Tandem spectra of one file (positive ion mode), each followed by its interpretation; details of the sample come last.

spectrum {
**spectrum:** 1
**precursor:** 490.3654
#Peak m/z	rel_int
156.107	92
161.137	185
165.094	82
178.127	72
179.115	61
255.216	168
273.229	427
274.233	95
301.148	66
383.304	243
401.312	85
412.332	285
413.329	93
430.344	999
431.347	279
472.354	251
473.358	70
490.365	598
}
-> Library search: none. No confident formula. Mass differences fit H2O to 472.354, C2H4O2 to 430.344. RT 6.2 min.

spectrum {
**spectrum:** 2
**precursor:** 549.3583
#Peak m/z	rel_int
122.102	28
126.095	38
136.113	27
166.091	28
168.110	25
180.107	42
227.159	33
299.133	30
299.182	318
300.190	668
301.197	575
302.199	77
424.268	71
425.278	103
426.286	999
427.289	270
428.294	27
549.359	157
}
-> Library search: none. Tentative formulas, best first: C27H53N2O7S+, score 0.11. RT 6.2 min.

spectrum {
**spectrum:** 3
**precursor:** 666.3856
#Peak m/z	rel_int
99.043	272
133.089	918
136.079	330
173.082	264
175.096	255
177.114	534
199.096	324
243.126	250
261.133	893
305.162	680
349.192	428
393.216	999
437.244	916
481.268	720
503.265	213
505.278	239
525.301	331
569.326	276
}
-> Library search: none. Tentative formulas, best first: C35H56NO11+, score 0.18; C32H60NO11S+, score 0.12. RT 5.0 min.

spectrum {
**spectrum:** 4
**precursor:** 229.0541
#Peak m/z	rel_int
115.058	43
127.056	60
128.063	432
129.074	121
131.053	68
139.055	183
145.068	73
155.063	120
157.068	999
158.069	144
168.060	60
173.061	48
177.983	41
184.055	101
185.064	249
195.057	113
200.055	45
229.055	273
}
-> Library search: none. Tentative formulas, best first: C10H13O4S+, score 0.21. Mass differences fit CO2 to 185.064. RT 5.1 min.

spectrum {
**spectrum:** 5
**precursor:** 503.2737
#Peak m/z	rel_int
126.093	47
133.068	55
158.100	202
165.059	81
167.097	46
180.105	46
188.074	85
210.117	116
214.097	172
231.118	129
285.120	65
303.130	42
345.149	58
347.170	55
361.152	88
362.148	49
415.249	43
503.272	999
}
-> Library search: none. No confident formula. Fragments with one fitting formula: 126.093 C7H12NO+. RT 5.4 min.

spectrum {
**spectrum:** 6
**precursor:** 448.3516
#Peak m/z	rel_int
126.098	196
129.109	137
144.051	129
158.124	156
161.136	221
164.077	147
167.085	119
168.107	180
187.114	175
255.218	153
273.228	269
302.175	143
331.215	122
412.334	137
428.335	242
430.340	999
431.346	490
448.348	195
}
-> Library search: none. Tentative formulas, best first: C26H46N3O3+, score 0.45. Mass differences fit H2O to 430.340, 2 H2O to 412.334. RT 5.9 min.

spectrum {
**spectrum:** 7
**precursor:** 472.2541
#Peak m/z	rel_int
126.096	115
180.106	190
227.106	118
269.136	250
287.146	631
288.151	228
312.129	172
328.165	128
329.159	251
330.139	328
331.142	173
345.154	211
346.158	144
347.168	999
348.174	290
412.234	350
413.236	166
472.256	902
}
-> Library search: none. No confident formula. Mass differences fit C2H4O2 to 412.234. RT 5.8 min.

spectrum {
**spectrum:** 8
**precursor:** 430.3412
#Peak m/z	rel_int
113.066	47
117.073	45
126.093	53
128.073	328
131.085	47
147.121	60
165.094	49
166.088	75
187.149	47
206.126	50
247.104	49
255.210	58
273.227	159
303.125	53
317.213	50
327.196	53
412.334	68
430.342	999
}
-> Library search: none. No confident formula. Mass differences fit H2O to 412.334. Fragments with one fitting formula: 126.093 C7H12NO+. RT 5.5 min.

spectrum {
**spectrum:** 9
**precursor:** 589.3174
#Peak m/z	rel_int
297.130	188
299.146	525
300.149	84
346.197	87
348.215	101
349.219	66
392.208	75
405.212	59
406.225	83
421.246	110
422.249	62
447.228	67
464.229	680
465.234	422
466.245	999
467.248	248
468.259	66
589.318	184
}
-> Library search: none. Tentative formulas, best first: C37H41N4O3+, score 0.13. RT 6.1 min.

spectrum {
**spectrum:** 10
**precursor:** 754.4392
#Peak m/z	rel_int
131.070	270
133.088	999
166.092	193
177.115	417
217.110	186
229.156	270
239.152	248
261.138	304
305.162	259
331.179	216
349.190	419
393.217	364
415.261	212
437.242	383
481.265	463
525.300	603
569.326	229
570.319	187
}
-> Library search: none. No confident formula. RT 5.2 min.

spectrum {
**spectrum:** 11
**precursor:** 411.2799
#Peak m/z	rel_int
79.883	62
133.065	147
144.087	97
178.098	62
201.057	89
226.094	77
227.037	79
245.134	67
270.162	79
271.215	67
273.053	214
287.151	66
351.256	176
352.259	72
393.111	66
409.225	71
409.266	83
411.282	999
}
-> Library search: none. No confident formula. Mass differences fit C2H4O2 to 351.256. RT 5.8 min.

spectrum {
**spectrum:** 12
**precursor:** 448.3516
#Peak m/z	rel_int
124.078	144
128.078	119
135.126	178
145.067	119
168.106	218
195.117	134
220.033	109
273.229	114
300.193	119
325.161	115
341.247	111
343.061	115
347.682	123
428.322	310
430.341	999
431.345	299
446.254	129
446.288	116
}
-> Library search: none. No confident formula. Mass differences fit H2O to 430.341. RT 6.0 min.

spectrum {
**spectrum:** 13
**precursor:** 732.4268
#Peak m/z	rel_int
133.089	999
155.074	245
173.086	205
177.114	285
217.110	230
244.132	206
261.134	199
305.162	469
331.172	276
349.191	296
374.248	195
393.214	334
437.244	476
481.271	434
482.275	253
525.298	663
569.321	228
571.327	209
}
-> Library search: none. Tentative formulas, best first: C47H58NO6+, score 0.12. RT 5.1 min.

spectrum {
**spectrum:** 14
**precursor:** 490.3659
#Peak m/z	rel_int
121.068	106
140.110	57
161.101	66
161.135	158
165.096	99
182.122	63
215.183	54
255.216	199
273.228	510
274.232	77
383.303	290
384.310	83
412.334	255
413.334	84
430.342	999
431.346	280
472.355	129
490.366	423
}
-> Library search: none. No confident formula. Mass differences fit H2O to 472.355, C2H4O2 to 430.342. RT 6.2 min.

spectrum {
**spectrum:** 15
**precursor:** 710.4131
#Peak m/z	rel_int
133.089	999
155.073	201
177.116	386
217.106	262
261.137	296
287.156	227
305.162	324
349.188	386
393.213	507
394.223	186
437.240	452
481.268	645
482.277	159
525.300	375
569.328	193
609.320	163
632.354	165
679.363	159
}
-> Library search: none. Tentative formulas, best first: C37H60NO12+, score 0.13. RT 5.1 min.

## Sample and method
Sample origin: Homo sapiens
Instrument: maXis
Study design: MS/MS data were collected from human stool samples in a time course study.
Method: maXis instrument, MS/MS
Material: stool
Study: Human Stool Study from Human Stool
Accession: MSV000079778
